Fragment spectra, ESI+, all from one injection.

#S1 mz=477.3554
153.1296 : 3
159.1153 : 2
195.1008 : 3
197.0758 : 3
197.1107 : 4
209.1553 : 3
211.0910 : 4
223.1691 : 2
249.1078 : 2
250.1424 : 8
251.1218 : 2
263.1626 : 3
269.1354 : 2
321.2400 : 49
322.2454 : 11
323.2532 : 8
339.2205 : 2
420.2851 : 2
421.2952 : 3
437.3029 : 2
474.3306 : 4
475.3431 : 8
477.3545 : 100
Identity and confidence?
Best ion formula, uncertain: C29H49O5+. This scan alone may not settle the call. Eluted at 4.8 min.

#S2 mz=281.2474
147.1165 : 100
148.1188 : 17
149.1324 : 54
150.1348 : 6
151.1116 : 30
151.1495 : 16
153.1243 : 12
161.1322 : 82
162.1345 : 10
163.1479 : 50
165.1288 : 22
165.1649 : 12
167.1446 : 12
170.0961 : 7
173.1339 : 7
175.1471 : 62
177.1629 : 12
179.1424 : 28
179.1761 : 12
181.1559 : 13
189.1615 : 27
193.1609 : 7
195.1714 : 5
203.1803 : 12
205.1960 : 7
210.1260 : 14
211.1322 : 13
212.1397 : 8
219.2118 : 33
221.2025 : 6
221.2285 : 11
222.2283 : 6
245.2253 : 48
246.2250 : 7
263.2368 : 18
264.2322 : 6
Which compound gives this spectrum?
Best ion formula, uncertain: C18H33O2+. May be an in-source fragment. Eluted at 4.6 min.

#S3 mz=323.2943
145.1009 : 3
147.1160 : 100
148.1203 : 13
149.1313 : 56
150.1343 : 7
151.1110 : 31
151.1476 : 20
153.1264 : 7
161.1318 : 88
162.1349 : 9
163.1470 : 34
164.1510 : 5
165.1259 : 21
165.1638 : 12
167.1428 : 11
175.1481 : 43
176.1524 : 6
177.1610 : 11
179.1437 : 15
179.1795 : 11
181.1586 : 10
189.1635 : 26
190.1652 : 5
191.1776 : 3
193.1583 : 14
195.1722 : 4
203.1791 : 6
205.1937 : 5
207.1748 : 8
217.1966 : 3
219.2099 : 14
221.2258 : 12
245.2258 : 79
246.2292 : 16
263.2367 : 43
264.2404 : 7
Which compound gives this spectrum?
A weak lead: FA 18:2 ester of isopropanol, C21H38O2, [M+H]+. Confidence 0.63. Eluted at 4.6 min.
Fragment ions: 263.2367 C18H31O+ (C3H8O lost) | 245.2258 C18H29+ (C3H10O2 lost) | 221.2258 C16H29+ (C5H10O2 lost) | 219.2099 C16H27+ (C5H12O2 lost) | 207.1748 C14H23O+ (C7H16O lost) | 205.1937 C15H25+ (C6H14O2 lost) | 193.1583 C13H21O+ (C8H18O lost) | 181.1586 C12H21O+ (C9H18O lost) | 179.1795 C13H23+ (C8H16O2 lost) | 175.1481 C13H19+ (C8H20O2 lost) | 167.1428 C11H19O+ (C10H20O lost) | 165.1638 C12H21+ (C9H18O2 lost) | 163.1470 C12H19+ (C9H20O2 lost) | 161.1318 C12H17+ (C9H22O2 lost) | 153.1264 C10H17O+ (C11H22O lost) | 151.1476 C11H19+ (C10H20O2 lost) | 151.1110 C10H15O+ (C11H24O lost) | 149.1313 C11H17+ (C10H22O2 lost) | 147.1160 C11H15+ (C10H24O2 lost)

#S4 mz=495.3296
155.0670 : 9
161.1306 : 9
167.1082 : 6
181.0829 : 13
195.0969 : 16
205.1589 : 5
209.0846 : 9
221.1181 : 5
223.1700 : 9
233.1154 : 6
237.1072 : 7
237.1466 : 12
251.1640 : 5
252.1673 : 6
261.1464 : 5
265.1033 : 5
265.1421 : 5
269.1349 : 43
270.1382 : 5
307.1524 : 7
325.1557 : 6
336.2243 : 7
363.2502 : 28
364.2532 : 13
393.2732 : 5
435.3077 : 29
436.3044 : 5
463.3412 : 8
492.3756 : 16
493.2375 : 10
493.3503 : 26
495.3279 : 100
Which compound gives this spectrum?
Best ion formula, uncertain: C26H48NaO7+. Eluted at 4.9 min.

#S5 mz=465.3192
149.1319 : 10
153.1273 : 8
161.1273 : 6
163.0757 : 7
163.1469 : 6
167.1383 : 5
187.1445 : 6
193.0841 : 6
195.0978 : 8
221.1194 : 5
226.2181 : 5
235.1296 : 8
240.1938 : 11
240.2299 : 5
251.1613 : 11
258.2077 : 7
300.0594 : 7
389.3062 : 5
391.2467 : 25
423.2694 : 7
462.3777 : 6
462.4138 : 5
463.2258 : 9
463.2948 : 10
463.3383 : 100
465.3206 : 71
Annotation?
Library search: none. No formula scored well. Fragments with one fitting formula: 153.1273 C10H17O+, 149.1319 C11H17+. Eluted at 5.7 min.

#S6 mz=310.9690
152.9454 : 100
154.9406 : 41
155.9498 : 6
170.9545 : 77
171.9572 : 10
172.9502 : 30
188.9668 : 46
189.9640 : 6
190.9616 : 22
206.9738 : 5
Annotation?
Reads as inorganic or metal-containing ion. Confidence 0.80. Eluted at 0.9 min.

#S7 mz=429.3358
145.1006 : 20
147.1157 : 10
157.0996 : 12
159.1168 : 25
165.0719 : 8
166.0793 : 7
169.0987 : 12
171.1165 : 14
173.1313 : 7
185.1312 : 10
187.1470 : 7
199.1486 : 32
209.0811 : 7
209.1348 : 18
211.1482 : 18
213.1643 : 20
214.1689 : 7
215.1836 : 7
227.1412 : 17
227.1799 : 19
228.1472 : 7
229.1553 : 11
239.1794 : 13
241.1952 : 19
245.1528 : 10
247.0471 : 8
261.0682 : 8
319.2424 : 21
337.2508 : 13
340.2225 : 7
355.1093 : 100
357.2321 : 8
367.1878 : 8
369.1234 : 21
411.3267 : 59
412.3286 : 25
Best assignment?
Best ion formula, uncertain: C28H45O3+. Eluted at 3.1 min.

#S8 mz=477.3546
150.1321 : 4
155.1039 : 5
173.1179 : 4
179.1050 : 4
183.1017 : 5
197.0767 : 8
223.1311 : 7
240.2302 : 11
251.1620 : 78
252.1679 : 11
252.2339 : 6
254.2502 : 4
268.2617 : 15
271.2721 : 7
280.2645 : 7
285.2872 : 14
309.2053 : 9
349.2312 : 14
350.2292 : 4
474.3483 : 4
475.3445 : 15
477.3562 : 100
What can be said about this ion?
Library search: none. No formula scored well. Eluted at 5.8 min.

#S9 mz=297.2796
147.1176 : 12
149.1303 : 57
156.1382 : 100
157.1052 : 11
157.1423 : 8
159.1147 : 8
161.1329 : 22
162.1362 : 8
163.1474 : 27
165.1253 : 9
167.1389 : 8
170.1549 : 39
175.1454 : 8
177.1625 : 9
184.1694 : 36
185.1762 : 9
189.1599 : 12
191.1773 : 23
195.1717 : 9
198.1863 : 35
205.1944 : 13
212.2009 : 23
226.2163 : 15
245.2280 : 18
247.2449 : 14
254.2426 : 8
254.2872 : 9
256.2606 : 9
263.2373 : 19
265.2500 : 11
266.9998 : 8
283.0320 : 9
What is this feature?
Best ion formula, uncertain: C19H37O2+. This scan alone may not settle the call. Much of the strong signal is not assigned to this ion. Eluted at 4.0 min.

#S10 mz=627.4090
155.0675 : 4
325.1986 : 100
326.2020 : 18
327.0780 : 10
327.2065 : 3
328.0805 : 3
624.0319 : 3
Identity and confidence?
Best ion formula, uncertain: C32H60NaO10+. Confidence 0.87. Eluted at 2.4 min.
Fragment ions: 325.1986 C16H30NaO5+

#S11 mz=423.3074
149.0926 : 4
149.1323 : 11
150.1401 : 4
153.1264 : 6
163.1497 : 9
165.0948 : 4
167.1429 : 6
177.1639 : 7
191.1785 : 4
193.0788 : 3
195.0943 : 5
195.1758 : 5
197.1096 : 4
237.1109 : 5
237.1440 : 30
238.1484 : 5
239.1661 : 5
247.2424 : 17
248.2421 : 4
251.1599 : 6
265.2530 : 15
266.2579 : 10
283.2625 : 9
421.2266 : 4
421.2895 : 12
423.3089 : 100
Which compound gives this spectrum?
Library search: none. No formula scored well. Fragments with one fitting formula: 167.1429 C11H19O+, 149.1323 C11H17+. Eluted at 5.0 min.

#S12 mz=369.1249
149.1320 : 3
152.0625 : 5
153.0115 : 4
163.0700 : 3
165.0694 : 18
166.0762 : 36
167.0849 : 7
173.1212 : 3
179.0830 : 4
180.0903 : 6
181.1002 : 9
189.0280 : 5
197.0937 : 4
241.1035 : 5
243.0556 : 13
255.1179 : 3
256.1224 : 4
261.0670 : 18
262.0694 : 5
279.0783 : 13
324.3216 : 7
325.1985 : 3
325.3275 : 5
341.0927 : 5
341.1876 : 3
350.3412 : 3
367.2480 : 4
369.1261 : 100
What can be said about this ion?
Ion C21H22O4P+, likely [M+H]+ of C21H21O4P; structure open. Confidence 0.86. Eluted at 3.5 min.
Ranked candidates for C21H21O4P [M+H]+: Tris(4-methylphenyl) phosphate, Cc1ccc(OP(=O)(Oc2ccc(C)cc2)Oc2ccc(C)cc2)cc1 (0.16) | Tri-m-Tolyl Phosphate, Cc1cccc(OP(=O)(Oc2cccc(C)c2)Oc2cccc(C)c2)c1 (0.11) | Tri-o-tolyl phosphate, Cc1ccccc1OP(=O)(Oc1ccccc1C)Oc1ccccc1C (0.05) | none of these (0.68)
Fragment ions: 369.1261 C21H22O4P+ precursor | 341.0927 C19H18O4P+ (C2H4 lost) | 279.0783 C14H16O4P+ (C7H6 lost) | 261.0670 C14H14O3P+ (C7H8O lost) | 181.1002 C14H13+ (C7H9O4P lost) | 167.0849 C13H11+ | 165.0694 C13H9+ | 152.0625 C12H8+• | 149.1320 C11H17+

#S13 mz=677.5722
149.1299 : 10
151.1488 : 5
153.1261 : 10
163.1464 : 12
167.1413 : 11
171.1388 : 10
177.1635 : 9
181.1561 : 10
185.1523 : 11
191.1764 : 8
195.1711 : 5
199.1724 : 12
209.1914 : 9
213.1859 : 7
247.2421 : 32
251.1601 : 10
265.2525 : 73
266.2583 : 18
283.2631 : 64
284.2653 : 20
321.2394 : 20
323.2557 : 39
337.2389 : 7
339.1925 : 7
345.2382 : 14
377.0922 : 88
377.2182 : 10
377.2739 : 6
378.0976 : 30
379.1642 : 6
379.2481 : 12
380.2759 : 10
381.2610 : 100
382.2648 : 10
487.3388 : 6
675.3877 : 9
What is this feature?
The ion is C42H77O6+. Eluted at 3.1 min.

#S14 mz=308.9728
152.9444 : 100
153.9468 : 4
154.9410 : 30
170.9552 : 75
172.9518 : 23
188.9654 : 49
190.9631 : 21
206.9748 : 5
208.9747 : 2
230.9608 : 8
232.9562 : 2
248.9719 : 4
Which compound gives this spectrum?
Reads as inorganic or metal-containing ion. Confidence 0.80. Eluted at 0.4 min.

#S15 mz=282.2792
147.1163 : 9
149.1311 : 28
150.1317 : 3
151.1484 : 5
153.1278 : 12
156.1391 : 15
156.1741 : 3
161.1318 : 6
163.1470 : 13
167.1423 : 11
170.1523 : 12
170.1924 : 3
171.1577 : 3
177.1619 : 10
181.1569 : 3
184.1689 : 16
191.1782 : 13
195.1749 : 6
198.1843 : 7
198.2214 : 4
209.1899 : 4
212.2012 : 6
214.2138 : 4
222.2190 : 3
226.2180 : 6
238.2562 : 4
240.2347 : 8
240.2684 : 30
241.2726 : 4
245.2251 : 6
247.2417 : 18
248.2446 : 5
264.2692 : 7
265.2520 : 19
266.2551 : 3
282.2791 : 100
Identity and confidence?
Best ion formula, uncertain: C18H36NO+. This scan alone may not settle the call. Eluted at 4.3 min.

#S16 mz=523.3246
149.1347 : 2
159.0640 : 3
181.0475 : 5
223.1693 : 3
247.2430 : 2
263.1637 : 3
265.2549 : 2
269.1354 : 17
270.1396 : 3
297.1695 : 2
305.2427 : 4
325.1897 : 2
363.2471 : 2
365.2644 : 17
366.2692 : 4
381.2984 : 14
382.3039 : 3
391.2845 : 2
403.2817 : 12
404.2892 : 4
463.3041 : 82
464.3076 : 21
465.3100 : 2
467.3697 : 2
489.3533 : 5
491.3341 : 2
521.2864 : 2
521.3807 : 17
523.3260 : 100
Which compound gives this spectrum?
[M+Na]+ of C27H48O8; a weak lead is 2,3-diacetyloxypropyl 12-acetyloxyoctadecanoate, CCCCCCC(CCCCCCCCCCC(=O)OCC(COC(C)=O)OC(C)=O)OC(C)=O or something close to it. Confidence 0.51. Eluted at 5.1 min.
Ranked candidates for C27H48O8 [M+Na]+: 2,3-diacetyloxypropyl 12-acetyloxyoctadecanoate, CCCCCCC(CCCCCCCCCCC(=O)OCC(COC(C)=O)OC(C)=O)OC(C)=O (0.37) | 1,3-diacetyloxypropan-2-yl 12-acetyloxyoctadecanoate, CCCCCCC(CCCCCCCCCCC(=O)OC(COC(C)=O)COC(C)=O)OC(C)=O (0.07) | CCCCCCCC(CCCCCCCCCC(=O)OCC(COC(C)=O)OC(C)=O)OC(C)=O (0.06) | 2,3-diacetyloxypropyl 3-acetyloxyoctadecanoate, CCCCCCCCCCCCCCCC(CC(=O)OCC(COC(C)=O)OC(C)=O)OC(C)=O (0.03) | none of these (0.47)
Fragment ions: 523.3260 C27H48NaO8+ precursor | 463.3041 C27H43O6+ (H5NaO2 lost) | 403.2817 C23H40NaO4+ (C4H8O4 lost) | 381.2984 C23H41O4+ (C4H7NaO4 lost) | 365.2644 C20H38NaO4+ (C7H10O4 lost) | 269.1354 C12H22NaO5+ | 181.0475 C7H10NaO4+ | 159.0640 C7H11O4+

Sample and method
Instrument: maXis
Run details: run type: standard; method: LC-MS/MS, maXis Q-ToF, positive mode; material: synthetic acyl ester mixture with fatty acid C14:1
Data set: Synthetic mixtures of acyl esters
Accession: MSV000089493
